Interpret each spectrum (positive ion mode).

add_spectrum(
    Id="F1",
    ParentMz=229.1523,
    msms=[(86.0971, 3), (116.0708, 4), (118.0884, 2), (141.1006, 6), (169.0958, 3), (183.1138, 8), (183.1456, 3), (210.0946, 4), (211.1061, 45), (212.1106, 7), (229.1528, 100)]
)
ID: Composition C11H21N2O3+; not identified further. A better scan would help confirm this. Retention 47 s.

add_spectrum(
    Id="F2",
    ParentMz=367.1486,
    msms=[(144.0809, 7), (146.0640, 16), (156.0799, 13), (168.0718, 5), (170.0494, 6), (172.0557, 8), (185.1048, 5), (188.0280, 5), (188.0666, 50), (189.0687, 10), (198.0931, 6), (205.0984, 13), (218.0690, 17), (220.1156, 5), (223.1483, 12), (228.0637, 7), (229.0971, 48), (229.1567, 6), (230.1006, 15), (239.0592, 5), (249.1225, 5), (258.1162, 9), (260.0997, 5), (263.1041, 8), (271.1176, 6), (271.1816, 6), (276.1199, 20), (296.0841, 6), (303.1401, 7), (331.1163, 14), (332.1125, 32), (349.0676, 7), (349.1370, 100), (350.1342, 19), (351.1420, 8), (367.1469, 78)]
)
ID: Ion formula probably C17H23N2O7+. A better scan would help confirm this. (p = 0.73). Retention 72 s.
Assigned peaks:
  144.0809 = C10H10N+
  156.0799 = C11H10N+
  198.0931 = C13H12NO+ (loss of C4H11NO6)
  205.0984 = C11H13N2O2+ (loss of C6H10O5)
  220.1156 = C9H18NO5+ (loss of C8H5NO2)
  229.0971 = C13H13N2O2+ (loss of C4H10O5)
  249.1225 = C13H17N2O3+ (loss of C4H6O4)
  263.1041 = C13H15N2O4+ (loss of C4H8O3)
  271.1176 = C13H19O6+ (loss of C4H4N2O)
  332.1125 = C17H18NO6+ (loss of H2O + NH3)
  349.1370 = C17H21N2O6+ (loss of H2O)
  367.1469 = C17H23N2O7+ precursor

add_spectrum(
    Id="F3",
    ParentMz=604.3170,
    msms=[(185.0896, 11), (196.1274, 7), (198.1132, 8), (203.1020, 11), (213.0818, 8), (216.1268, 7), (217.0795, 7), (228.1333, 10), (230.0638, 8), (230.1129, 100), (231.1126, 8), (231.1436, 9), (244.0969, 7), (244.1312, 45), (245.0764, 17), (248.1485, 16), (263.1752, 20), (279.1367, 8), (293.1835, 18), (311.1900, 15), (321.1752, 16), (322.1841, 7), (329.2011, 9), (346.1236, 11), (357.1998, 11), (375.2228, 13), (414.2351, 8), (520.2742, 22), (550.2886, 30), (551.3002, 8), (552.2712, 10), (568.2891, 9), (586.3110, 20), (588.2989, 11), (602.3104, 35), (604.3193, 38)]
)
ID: Losses from the precursor: H2O to 586.3110, 3 H2O to 550.2886. No confident formula. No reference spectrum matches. Retention 108 s.

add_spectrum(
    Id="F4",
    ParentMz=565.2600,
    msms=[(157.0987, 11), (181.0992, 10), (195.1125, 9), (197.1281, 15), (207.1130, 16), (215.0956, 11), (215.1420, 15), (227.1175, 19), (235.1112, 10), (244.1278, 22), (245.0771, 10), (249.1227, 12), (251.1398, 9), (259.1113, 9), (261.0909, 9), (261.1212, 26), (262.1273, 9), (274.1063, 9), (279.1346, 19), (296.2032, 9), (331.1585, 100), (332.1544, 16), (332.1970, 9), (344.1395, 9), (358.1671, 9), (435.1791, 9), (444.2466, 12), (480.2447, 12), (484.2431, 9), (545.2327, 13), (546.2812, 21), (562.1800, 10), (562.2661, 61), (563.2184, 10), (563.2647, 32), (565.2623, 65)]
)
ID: Ion C25H37N6O9+, likely [M+H]+ of C25H36N6O9; structure open. Likely class: Polypeptides. A better scan would help confirm this. (p = 0.89). Retention 109 s.
Assigned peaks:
  157.0987 = C7H13N2O2+
  181.0992 = C14H13+
  195.1125 = C10H15N2O2+
  197.1281 = C10H17N2O2+
  207.1130 = C11H15N2O2+
  215.1420 = C15H19O+
  227.1175 = C14H15N2O+
  235.1112 = C17H15O+
  244.1278 = C10H18N3O4+
  249.1227 = C13H17N2O3+
  332.1544 = C12H22N5O6+
  344.1395 = C9H22N5O9+
  480.2447 = C22H34N5O7+ (loss of C3H3NO2)
  484.2431 = C21H34N5O8+ (loss of C4H3NO)
  565.2623 = C25H37N6O9+ precursor

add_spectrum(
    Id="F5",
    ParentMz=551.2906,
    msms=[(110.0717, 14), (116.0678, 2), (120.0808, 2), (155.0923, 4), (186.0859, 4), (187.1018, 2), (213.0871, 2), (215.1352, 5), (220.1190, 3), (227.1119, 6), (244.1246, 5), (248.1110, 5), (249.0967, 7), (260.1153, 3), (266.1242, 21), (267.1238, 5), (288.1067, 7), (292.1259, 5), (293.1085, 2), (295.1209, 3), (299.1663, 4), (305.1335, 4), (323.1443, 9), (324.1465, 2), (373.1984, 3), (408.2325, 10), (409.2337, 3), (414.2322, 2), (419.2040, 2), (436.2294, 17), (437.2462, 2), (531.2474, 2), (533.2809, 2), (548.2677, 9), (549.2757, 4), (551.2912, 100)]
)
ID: Ion C24H39N8O7+, likely [M+H]+ of C24H38N8O7; structure open. Likely class: Polypeptides. A better scan would help confirm this. (p = 0.84). Retention 114 s.
Ranked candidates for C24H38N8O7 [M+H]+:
  CCC(C)C(NC(=O)CNC(=O)C(CCC(N)=O)NC(=O)C(N)Cc1cnc[nH]1)C(=O)N1CCCC1C(=O)O (in silico): 0.07
  CC(C)CC(NC(=O)CNC(=O)C(CCC(N)=O)NC(=O)C(N)Cc1cnc[nH]1)C(=O)N1CCCC1C(=O)O (in silico): 0.03
  not listed: 0.90
Assigned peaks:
  110.0717 = C5H8N3+
  120.0808 = C8H10N+
  155.0923 = C6H11N4O+
  186.0859 = C7H12N3O3+
  244.1246 = C5H18N5O6+
  408.2325 = C18H30N7O4+ (loss of C6H9NO3)
  414.2322 = C18H32N5O6+ (loss of C6H7N3O)
  533.2809 = C24H37N8O6+ (loss of H2O)
  551.2912 = C24H39N8O7+ precursor

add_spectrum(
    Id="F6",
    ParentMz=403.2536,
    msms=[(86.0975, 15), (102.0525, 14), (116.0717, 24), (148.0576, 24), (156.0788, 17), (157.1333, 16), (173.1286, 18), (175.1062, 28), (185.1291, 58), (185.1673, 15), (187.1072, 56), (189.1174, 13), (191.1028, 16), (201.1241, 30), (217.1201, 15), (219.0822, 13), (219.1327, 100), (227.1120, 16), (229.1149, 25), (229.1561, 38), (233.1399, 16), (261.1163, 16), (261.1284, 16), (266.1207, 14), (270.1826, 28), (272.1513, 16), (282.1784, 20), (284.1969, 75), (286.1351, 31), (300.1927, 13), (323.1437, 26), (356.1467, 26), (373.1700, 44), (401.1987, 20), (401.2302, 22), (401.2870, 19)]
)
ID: Ion C18H35N4O6+, likely [M+H]+ of C18H34N4O6; structure open. A better scan would help confirm this. (p = 0.89). Retention 116 s.
Assigned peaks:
  86.0975 = C5H12N+
  116.0717 = C5H10NO2+
  156.0788 = C11H10N+
  157.1333 = C8H17N2O+
  173.1286 = C8H17N2O2+
  175.1062 = C7H15N2O3+
  185.1291 = C9H17N2O2+
  187.1072 = C8H15N2O3+
  191.1028 = C7H15N2O4+
  201.1241 = C9H17N2O3+
  219.0822 = C16H11O+ (loss of C2H24N4O5)
  219.1327 = C9H19N2O4+ (loss of C9H16N2O2)
  227.1120 = C9H15N4O3+ (loss of C9H20O3)
  229.1149 = C5H17N4O6+ (loss of C13H18)
  233.1399 = C11H21O5+ (loss of C7H14N4O)
  261.1163 = C9H17N4O5+ (loss of C9H18O)
  270.1826 = C13H24N3O3+ (loss of C5H11NO3)
  284.1969 = C14H26N3O3+ (loss of C4H9NO3)
  300.1927 = C14H26N3O4+ (loss of C4H9NO2)

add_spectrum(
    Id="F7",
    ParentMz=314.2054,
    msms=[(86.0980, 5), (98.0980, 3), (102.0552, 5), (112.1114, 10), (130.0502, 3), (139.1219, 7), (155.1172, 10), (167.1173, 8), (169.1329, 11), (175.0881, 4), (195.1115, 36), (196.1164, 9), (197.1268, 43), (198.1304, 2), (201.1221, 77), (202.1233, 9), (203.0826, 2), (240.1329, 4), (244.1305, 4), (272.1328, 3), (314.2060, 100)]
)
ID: Ion C15H28N3O4+, likely [M+H]+ of C15H27N3O4; structure open. (p = 0.75). Retention 138 s.
Assigned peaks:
  86.0980 = C5H12N+
  102.0552 = C4H8NO2+
  112.1114 = C7H14N+
  139.1219 = C8H15N2+ (loss of C7H13NO4)
  155.1172 = C8H15N2O+ (loss of C7H13NO3)
  167.1173 = C9H15N2O+ (loss of C6H13NO3)
  169.1329 = C9H17N2O+ (loss of C6H11NO3)
  195.1115 = C10H15N2O2+ (loss of C5H13NO2)
  197.1268 = C10H17N2O2+ (loss of C5H11NO2)
  201.1221 = C9H17N2O3+ (loss of C6H11NO)
  240.1329 = C11H18N3O3+ (loss of C4H10O)
  244.1305 = C10H18N3O4+ (loss of C5H10)
  314.2060 = C15H28N3O4+ precursor

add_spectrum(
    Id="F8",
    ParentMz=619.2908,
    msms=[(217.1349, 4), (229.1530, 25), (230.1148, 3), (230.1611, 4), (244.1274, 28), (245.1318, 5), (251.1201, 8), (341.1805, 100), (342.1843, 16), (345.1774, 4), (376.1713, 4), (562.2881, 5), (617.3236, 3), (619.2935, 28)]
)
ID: Ion C29H43N6O7S+, likely [M+H]+ of C29H42N6O7S; structure open. Likely class: Polypeptides. (p = 0.87). Retention 160 s.
Ranked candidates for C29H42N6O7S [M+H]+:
  CSCCC(N)C(=O)NC(Cc1ccccc1)C(=O)N1CCCC1C(=O)N1CCCC1C(=O)NC(CCC(N)=O)C(=O)O (in silico): 0.16
  CSCCC(NC(=O)C(N)Cc1ccccc1)C(=O)N1CCCC1C(=O)N1CCCC1C(=O)NC(CCC(N)=O)C(=O)O (in silico): 0.04
  not listed: 0.80
Assigned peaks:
  229.1530 = C11H21N2O3+
  230.1611 = C9H20N5O2+
  619.2935 = C29H43N6O7S+ precursor

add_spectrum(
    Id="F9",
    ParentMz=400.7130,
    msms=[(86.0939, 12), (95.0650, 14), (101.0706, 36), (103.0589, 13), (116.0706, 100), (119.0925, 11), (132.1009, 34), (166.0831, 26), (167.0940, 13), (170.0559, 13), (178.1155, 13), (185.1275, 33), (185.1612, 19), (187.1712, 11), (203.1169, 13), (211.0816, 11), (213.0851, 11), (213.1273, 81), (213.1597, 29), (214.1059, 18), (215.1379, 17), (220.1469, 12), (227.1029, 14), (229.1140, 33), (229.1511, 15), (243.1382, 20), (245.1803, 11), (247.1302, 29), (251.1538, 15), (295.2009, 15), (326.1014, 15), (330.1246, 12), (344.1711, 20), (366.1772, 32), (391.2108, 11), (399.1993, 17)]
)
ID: Low-mass fragments fit 116.0706 C5H10NO2+, 101.0706 C4H9N2O+. No confident formula. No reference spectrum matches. Retention 205 s.

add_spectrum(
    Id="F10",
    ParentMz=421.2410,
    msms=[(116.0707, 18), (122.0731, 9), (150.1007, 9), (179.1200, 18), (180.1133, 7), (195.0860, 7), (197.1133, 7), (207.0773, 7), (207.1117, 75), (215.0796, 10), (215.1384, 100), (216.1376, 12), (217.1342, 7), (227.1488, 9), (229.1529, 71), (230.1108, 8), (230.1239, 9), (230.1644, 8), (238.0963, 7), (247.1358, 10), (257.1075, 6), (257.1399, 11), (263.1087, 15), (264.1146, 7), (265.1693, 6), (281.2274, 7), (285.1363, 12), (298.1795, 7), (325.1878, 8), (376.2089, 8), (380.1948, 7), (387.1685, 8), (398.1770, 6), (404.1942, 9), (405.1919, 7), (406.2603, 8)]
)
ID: Ion C21H33N4O5+, likely [M+H]+ of C21H32N4O5; structure open. A better scan would help confirm this. (p = 0.73). Retention 221 s.
Assigned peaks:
  116.0707 = C5H10NO2+
  150.1007 = C8H12N3+
  180.1133 = C9H14N3O+
  195.0860 = C8H11N4O2+
  197.1133 = C6H17N2O5+
  207.0773 = C10H11N2O3+
  207.1117 = C11H15N2O2+
  215.1384 = C10H19N2O3+
  216.1376 = C14H18NO+
  217.1342 = C13H17N2O+
  227.1488 = C10H19N4O2+ (loss of C11H14O3)
  229.1529 = C11H21N2O3+ (loss of C10H12N2O2)
  230.1108 = C9H16N3O4+ (loss of C12H17NO)
  230.1644 = C14H20N3+ (loss of C7H13NO5)
  263.1087 = C18H15O2+ (loss of C3H18N4O3)
  265.1693 = C18H21N2+ (loss of C3H12N2O5)
  298.1795 = C19H24NO2+ (loss of C2H9N3O3)

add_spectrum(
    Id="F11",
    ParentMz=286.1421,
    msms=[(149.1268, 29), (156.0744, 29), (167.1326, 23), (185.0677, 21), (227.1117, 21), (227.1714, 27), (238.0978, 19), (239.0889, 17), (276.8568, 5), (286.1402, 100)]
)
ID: Ion formula probably C12H20N3O5+. A better scan would help confirm this. Retention 258 s.

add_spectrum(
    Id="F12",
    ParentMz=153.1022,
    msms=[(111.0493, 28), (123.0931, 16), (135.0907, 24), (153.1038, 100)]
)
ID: Ion C8H13N2O+, likely [M+H]+ of C8H12N2O; structure open. (p = 0.83). Retention 259 s.
Ranked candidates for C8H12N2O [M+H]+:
  CCc1cncc(CCO)n1 (in silico): 0.07
  CCc1cnc(CCO)cn1 (in silico): 0.03
  not listed: 0.90
Assigned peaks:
  123.0931 = C7H11N2+ (loss of CH2O)
  135.0907 = C8H11N2+ (loss of H2O)
  153.1038 = C8H13N2O+ precursor

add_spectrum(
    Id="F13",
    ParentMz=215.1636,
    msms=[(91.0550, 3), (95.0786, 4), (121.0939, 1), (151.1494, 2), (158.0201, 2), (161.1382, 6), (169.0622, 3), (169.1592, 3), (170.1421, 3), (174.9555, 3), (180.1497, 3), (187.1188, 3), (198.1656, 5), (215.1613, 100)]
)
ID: Ion formula probably C12H23O3+. A better scan would help confirm this. Retention 265 s.

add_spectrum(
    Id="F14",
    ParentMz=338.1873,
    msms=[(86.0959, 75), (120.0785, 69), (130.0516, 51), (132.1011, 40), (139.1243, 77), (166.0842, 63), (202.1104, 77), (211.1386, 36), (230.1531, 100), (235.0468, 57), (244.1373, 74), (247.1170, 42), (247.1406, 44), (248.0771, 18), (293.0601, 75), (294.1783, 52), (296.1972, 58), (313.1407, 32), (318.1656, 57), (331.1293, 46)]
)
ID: Low-mass fragments fit 139.1243 C8H15N2+, 86.0959 C5H12N+. No confident formula. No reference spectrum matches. Retention 278 s.

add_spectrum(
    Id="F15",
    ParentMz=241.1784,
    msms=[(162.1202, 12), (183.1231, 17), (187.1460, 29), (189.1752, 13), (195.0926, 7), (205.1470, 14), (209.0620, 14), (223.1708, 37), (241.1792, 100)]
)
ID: Ion formula probably C14H25O3+. Retention 288 s.

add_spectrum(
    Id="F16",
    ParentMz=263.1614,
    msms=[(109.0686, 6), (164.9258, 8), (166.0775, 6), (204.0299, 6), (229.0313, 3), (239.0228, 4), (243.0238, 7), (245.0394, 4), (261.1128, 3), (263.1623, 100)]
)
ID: Ion formula probably C14H24NaO3+. This ion alone may not settle the call. Retention 288 s.

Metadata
Source: Staphylococcus warneri
MS platform: maXis
Study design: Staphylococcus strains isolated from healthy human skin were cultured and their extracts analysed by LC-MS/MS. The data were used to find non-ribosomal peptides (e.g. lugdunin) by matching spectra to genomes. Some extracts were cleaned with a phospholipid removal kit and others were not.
Sample metadata: setting: healthy human skin isolate; extract: methanol; material: bacterial culture supernatant extract; medium: Tryptic Soy Broth
Title: Staphylococcus healthy skin isolates
Repository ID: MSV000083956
